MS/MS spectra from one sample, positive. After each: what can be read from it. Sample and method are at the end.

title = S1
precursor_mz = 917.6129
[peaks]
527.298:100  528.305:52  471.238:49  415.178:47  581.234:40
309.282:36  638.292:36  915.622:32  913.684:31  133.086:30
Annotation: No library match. No confident formula. Small ions: 133.086 C6H13O3+. Retention time: 10.0 min.

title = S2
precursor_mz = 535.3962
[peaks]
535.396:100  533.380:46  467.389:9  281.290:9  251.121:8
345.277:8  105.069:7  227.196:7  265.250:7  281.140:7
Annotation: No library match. No confident formula. Small ions: 105.069 C8H9+. Retention time: 10.1 min.

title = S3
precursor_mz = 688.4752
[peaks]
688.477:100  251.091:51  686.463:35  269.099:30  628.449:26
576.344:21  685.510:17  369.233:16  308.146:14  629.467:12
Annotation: Tentative composition C40H66NO8+. Retention time: 10.2 min.

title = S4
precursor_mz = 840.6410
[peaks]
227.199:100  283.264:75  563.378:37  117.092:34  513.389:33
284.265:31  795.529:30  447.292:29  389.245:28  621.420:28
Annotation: Tentative composition C44H90NO13+. A better scan would help confirm this. Retention time: 10.4 min.

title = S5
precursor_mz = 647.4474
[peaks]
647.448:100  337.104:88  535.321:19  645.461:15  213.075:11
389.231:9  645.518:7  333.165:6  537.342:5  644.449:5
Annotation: Tentative composition C36H64NaO8+. Retention time: 11.0 min.

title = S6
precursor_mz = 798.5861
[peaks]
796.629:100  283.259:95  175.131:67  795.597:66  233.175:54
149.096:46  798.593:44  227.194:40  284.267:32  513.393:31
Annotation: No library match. No confident formula. Small ions: 149.096 C10H13O+. Retention time: 11.4 min.

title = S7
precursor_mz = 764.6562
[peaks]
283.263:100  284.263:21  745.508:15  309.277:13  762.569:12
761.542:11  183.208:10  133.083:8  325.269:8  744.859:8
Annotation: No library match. No confident formula. Retention time: 11.4 min.

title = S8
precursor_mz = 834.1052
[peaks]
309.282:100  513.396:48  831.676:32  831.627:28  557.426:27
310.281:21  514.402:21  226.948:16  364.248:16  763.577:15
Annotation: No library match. No confident formula. Retention time: 11.8 min.

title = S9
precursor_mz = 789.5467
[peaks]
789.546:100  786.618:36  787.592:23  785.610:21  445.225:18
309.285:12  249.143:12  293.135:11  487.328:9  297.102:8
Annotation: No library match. No confident formula. Retention time: 12.0 min.

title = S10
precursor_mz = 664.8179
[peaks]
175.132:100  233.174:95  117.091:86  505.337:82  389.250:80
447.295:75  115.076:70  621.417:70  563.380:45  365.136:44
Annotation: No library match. No confident formula. Small ions: 117.091 C6H13O2+, 115.076 C6H11O2+. Retention time: 12.0 min.

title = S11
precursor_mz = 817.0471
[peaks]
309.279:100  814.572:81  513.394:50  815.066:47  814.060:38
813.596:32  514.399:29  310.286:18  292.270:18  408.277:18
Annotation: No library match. No confident formula. Retention time: 12.1 min.

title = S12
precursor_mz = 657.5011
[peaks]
309.277:100 [C20H37O2+]  310.281:19  655.520:14  654.522:12  311.295:9 [C20H39O2+]
447.288:8  175.134:8  233.174:6 [C12H25O4+]  117.089:6  273.187:5
Annotation: Tentative composition C39H70NaO6+. Another ion of the same compound would help confirm this. Retention time: 12.3 min.

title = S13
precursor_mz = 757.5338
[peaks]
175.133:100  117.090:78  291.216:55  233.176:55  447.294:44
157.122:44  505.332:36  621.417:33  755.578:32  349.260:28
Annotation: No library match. No confident formula. Small ions: 157.122 C9H17O2+. Retention time: 12.7 min.

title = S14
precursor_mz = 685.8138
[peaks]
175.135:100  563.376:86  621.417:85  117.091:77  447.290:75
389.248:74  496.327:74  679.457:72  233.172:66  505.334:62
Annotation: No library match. No confident formula. Small ions: 117.091 C6H13O2+. Retention time: 13.1 min.

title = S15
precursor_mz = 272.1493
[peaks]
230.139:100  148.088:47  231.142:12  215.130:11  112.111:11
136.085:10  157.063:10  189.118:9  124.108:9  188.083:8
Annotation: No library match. No confident formula. Losses from the precursor: C2H2O to 230.139. Small ions: 112.111 C7H14N+. Retention time: 13.2 min.

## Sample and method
Organism or sample type: Homo sapiens
Instrument: maXis
Study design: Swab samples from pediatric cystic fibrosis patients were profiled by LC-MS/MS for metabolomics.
Clinical group: pediatric cystic fibrosis
Method: maXis LC-MS/MS
Project: Pediatric CF samples
